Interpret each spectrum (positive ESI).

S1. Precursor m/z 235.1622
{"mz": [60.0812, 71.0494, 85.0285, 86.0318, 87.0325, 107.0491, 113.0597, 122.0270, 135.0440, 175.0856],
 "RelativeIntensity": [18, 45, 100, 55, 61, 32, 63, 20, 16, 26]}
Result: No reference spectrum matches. Formula: undetermined. It comes off at 36 s.

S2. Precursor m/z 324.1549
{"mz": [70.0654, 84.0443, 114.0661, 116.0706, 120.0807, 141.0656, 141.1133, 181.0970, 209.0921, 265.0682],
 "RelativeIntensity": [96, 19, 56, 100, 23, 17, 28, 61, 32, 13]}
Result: Likely formula C15H21N3O5 ([M+H]+, ion C15H22N3O5+). Confidence 0.90. It comes off at 37 s.
Candidates, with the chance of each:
  O=C1CCC(C(=O)N2CCCC2C(=O)N2CCCC2C(=O)O)N1 as [M+H]+ (in silico), p=23%
  Glu-Pro-Pro, NC(CCC(=O)O)C(=O)N1CCCC1C(=O)N1CCCC1C(=O)O as [M+H-H2O]+, p=5%
  not listed, p=72%
Fragment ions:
  209.0921: C10H13N2O3+
  181.0970: C9H13N2O2+
  141.0656: C6H9N2O2+
  120.0807: C8H10N+
  116.0706: C5H10NO2+
  114.0661: C4H8N3O+
  84.0443: C4H6NO+
  70.0654: C4H8N+

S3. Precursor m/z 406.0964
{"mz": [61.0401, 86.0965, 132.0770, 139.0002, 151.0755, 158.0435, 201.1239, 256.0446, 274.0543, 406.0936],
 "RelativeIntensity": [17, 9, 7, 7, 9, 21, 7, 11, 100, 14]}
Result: Likely S-N6-succinyladenosine, O=C(O)CC(Nc1ncnc2c1ncn2C1OC(CO)C(O)C1O)C(=O)O (C14H17N5O8, [M+Na]+). Confidence 0.83. It comes off at 35 s.
Candidates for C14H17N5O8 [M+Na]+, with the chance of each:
  S-N6-succinyladenosine, O=C(O)CC(Nc1ncnc2c1ncn2C1OC(CO)C(O)C1O)C(=O)O, p=83%
  not listed, p=17%
Fragment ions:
  406.0936: C14H17N5NaO8+ (precursor)
  274.0543: C9H9N5NaO4+
  158.0435: C5H5N5Na+
  151.0755: C9H11O2+
  139.0002: C4H4NaO4+
  132.0770: C4H10N3O2+
  86.0965: C5H12N+

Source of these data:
Species: Homo sapiens
MS platform: Q Exactive
Method: C18 RP-UHPLC, positive mode, Q Exactive
Material: urine
Project: IIN - Seed Urine Data
